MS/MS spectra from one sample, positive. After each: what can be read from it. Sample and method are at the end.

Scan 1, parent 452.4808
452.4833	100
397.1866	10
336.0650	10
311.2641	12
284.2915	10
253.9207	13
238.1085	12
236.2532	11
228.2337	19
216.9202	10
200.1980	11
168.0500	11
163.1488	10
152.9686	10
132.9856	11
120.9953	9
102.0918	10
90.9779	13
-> Ion formula probably C30H62NO+. A better scan would help confirm this. It comes off at 639 s.

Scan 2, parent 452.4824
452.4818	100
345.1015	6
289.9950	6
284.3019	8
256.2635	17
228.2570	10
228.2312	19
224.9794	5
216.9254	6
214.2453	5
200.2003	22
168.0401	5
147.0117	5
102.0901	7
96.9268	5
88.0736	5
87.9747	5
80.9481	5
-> Ion formula probably C30H62NO+. It comes off at 645 s.

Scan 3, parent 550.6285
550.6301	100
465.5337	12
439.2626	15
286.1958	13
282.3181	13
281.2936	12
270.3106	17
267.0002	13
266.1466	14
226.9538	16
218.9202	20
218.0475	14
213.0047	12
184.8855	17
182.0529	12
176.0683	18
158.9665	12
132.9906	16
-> Ion formula probably C38H80N+. Some main peaks are unassigned, so the spectrum may be mixed. It comes off at 646 s.

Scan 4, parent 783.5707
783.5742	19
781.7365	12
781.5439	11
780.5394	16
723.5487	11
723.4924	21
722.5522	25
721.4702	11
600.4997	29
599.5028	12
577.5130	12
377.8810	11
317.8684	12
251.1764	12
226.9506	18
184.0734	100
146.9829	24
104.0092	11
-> A weak lead: PC 36:4, C44H80NO8P, [M+H]+. What was isolated is the M+1 isotope of that ion. Estimated probability 0.52. It comes off at 655 s.

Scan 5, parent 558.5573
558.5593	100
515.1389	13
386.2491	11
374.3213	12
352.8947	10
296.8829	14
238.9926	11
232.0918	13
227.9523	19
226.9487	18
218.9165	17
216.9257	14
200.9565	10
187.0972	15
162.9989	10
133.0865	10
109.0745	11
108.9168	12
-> Ion formula probably C36H73NNaO+. This ion alone may not settle the call. Some main peaks are unassigned, so the spectrum may be mixed. It comes off at 697 s.

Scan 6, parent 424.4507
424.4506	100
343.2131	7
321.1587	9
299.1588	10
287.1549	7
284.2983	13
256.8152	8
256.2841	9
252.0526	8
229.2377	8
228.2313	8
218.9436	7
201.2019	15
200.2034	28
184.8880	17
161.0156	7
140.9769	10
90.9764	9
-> Ion formula probably C28H58NO+. A better scan would help confirm this. It comes off at 743 s.

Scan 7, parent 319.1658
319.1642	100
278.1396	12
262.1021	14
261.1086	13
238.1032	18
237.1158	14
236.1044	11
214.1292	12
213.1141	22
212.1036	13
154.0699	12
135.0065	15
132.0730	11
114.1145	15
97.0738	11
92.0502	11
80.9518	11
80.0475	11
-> Ion formula probably C18H19N6+. It comes off at 783 s.

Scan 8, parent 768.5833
768.5815	12	C44H83NO7P+ precursor
711.5240	9
709.5103	14
631.5697	11	C41H75O4+
563.5391	9	C37H71O3+
432.8421	8
313.2740	8	C19H37O3+
301.2080	7
226.9440	8
185.0742	13
184.1374	8
184.0737	100
165.1637	10	C12H21+
146.9810	11
146.9537	8
124.9986	8
123.1214	10
120.9846	7
-> Ion formula probably C44H83NO7P+. A better scan would help confirm this. Estimated probability 0.76. It comes off at 798 s.

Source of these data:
Organism: Homo sapiens
Acquired on: maXis
Method: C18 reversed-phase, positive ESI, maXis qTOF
Material: sputum
Study: Cross Sectional CF Sputum Samples
Tags: cystic fibrosis, sputum
